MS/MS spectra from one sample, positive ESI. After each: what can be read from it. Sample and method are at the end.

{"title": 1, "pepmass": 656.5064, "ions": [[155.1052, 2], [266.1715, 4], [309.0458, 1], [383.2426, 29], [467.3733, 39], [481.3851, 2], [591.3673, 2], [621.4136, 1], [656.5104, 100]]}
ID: Tentative composition C37H70NO8+. Observed at 4.7 min.
Peaks: m/z 383.2426 C21H35O6+ | m/z 467.3733 C28H51O5+ (loss of C9H19NO3) | m/z 481.3851 C29H53O5+ (loss of C8H17NO3) | m/z 656.5104 precursor

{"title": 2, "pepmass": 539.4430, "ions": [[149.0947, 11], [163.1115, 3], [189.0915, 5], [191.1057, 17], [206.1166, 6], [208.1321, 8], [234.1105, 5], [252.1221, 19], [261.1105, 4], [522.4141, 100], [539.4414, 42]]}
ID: Tentative composition C31H59N2O5+. (p = 0.56). Observed at 5.0 min.
Peaks: m/z 189.0915 C12H13O2+ | m/z 191.1057 C12H15O2+ | m/z 206.1166 C12H16NO2+ | m/z 208.1321 C12H18NO2+ | m/z 252.1221 C13H18NO4+ | m/z 522.4141 C31H56NO5+ (loss of NH3) | m/z 539.4414 precursor

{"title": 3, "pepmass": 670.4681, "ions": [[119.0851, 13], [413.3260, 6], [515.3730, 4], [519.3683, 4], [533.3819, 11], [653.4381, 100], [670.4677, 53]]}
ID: C40H64NO7+; most likely C40H60O7 as [M+NH4]+. No structure assigned. (p = 0.79). Observed at 5.4 min.
Ranked candidates for C40H60O7 [M+NH4]+: CCCCCCCCCCCCCCCCCC(=O)OCC(O)C1OC(c2ccc(C)cc2)OC2COC(c3ccc(C)cc3)OC21, p=0.30 | CCCCCCCCCCCCCCCCCC(=O)OCC(O)C1OC(c2ccc(C)c(C)c2)OC2COC(c3ccccc3)OC21 (in silico), p=0.03 | CCCCCCCCCCCCCCCC(=O)OCC(O)C1OC(c2ccc(CC)cc2)OC2COC(c3ccc(CC)cc3)OC21 (in silico), p=0.03 | other, p=0.64
Peaks: m/z 119.0851 C9H11+ | m/z 413.3260 C24H45O5+ | m/z 515.3730 C32H51O5+ (loss of C8H13NO2) | m/z 533.3819 C32H53O6+ (loss of C8H11NO) | m/z 653.4381 C40H61O7+ (loss of NH3) | m/z 670.4677 precursor

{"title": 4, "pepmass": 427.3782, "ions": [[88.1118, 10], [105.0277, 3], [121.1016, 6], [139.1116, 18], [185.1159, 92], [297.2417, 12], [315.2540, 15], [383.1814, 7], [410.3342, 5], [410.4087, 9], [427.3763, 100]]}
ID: C26H51O4+; most likely C26H50O4 as [M+H]+. No structure assigned. Class: Fatty Acyls. This scan alone may not settle the call. (p = 0.92). Observed at 5.5 min.
Ranked candidates for C26H50O4 [M+H]+: bis (2ethylhexyl) sebacate, CCCCC(CC)COC(=O)CCCCCCCCC(=O)OCC(CC)CCCC, p=0.06 | Dioctyl sebacate, CCCCCCCCOC(=O)CCCCCCCCC(=O)OCCCCCCCC, p=0.05 | other, p=0.89
Peaks: m/z 121.1016 C9H13+ | m/z 139.1116 C9H15O+ | m/z 185.1159 C10H17O3+ | m/z 297.2417 C18H33O3+ (loss of C8H18O) | m/z 315.2540 C18H35O4+ (loss of C8H16) | m/z 427.3763 precursor

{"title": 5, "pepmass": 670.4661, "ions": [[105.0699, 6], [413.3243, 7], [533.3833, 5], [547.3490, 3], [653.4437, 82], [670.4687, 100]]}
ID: C40H64NO7+; most likely C40H60O7 as [M+NH4]+. No structure assigned. (p = 0.76). Observed at 5.8 min.
Ranked candidates for C40H60O7 [M+NH4]+: CCCCCCCCCCCCCCCCCC(=O)OCC(O)C1OC(c2ccc(C)cc2)OC2COC(c3ccc(C)cc3)OC21, p=0.30 | CCCCCCCCCCCCCCCCCC(=O)OCC(O)C1OC(c2ccc(C)c(C)c2)OC2COC(c3ccccc3)OC21 (in silico), p=0.03 | CCCCCCCCCCCCCCCC(=O)OCC(O)C1OC(c2ccc(CC)cc2)OC2COC(c3ccc(CC)cc3)OC21 (in silico), p=0.03 | other, p=0.64
Peaks: m/z 105.0699 C8H9+ | m/z 413.3243 C24H45O5+ | m/z 533.3833 C32H53O6+ (loss of C8H11NO) | m/z 653.4437 C40H61O7+ (loss of NH3) | m/z 670.4687 precursor

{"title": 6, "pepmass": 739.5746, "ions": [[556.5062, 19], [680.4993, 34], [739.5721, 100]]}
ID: C40H81N2NaO6P+; most likely C40H81N2O6P as [M+Na]+. No structure assigned. Class: Sphingolipids. (p = 0.89). Observed at 6.1 min.
Peaks: m/z 680.4993 C37H72NNaO6P+ (loss of C3H9N) | m/z 739.5721 precursor

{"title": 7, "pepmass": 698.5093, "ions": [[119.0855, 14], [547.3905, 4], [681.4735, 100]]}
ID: Tentative composition C39H73NO7P+. This scan alone may not settle the call. Observed at 6.1 min.

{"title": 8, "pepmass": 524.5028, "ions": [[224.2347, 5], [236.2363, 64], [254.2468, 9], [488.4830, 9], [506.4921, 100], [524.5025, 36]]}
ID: Likely the lipid Cer 33:1;O2 (C33H65NO3, [M+H]+). (p = 0.80). Observed at 6.5 min.
Peaks: m/z 236.2363 C16H30N+ | m/z 254.2468 C16H32NO+ | m/z 488.4830 C33H62NO+ (loss of 2 H2O) | m/z 506.4921 C33H64NO2+ (loss of H2O) | m/z 524.5025 precursor

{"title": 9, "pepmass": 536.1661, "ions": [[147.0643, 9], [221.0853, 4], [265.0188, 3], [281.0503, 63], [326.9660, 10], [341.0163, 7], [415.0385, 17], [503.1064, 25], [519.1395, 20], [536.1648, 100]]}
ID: Likely siloxane background ion. (p = 0.95). Observed at 6.9 min.

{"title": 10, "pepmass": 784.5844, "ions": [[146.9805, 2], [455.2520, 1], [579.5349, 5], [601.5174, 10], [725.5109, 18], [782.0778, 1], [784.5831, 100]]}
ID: Tentative composition C42H84NNaO8P+. Class: Glycerophospholipids. (p = 0.63). Observed at 7.0 min.
Peaks: m/z 146.9805 C2H5NaO4P+ | m/z 725.5109 C39H75NaO8P+ (loss of C3H9N) | m/z 784.5831 precursor

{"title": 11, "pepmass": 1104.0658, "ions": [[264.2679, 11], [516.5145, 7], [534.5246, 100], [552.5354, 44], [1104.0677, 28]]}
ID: Tentative composition C70H139N2O6+. Much of the strong signal is not assigned to this ion. Observed at 7.1 min.

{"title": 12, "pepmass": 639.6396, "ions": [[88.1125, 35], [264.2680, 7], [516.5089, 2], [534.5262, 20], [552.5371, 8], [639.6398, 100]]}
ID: Small ions: 88.1125 C5H14N+. Formula candidates: C40H83N2O3+ 0.42. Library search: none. Observed at 7.2 min.

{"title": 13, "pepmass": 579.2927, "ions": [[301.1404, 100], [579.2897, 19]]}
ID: Composition C32H44NaO8+; not identified further. This scan alone may not settle the call. (p = 0.95). Observed at 7.6 min.
Peaks: m/z 301.1404 C16H22NaO4+ | m/z 579.2897 precursor

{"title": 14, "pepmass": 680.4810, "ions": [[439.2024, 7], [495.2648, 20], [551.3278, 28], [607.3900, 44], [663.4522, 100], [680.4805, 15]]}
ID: [M+NH4]+ of C42H63O4P; best candidate, uncertain: Tris(2,4-di-tert-butylphenyl)phosphate, CC(C)(C)c1ccc(OP(=O)(Oc2ccc(C(C)(C)C)cc2C(C)(C)C)Oc2ccc(C(C)(C)C)cc2C(C)(C)C)c(C(C)(C)C)c1. Class: Organic phosphoric acids and derivatives. (p = 0.50). Observed at 7.6 min.
Ranked candidates for C42H63O4P [M+NH4]+: Tris(2,4-di-tert-butylphenyl)phosphate, CC(C)(C)c1ccc(OP(=O)(Oc2ccc(C(C)(C)C)cc2C(C)(C)C)Oc2ccc(C(C)(C)C)cc2C(C)(C)C)c(C(C)(C)C)c1, p=0.50 | tris(3,5-ditert-butylphenyl) phosphate, CC(C)(C)c1cc(OP(=O)(Oc2cc(C(C)(C)C)cc(C(C)(C)C)c2)Oc2cc(C(C)(C)C)cc(C(C)(C)C)c2)cc(C(C)(C)C)c1, p=0.04 | other, p=0.46
Peaks: m/z 439.2024 C26H32O4P+ | m/z 495.2648 C30H40O4P+ (loss of C12H27N) | m/z 551.3278 C34H48O4P+ (loss of C8H19N) | m/z 607.3900 C38H56O4P+ (loss of C4H11N) | m/z 663.4522 C42H64O4P+ (loss of NH3) | m/z 680.4805 precursor

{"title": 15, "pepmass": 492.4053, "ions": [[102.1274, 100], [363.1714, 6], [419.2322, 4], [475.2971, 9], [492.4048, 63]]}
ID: Small ions: 102.1274 C6H16N+. Formula candidates: C30H54NO4+ 0.33. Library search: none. Observed at 7.8 min.

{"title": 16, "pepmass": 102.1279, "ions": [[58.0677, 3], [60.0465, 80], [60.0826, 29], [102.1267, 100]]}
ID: Tentative composition C6H16N+. Much of the strong signal is not assigned to this ion. Observed at 7.8 min.

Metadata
Run details: method: QTOF positive mode; run type: standard; material: lipid standards
Data set: Metabolomics Workbench ST000684 - GNPS - Effect of fatty acids on macrophage (wild type versus knockout) lipid levels
MassIVE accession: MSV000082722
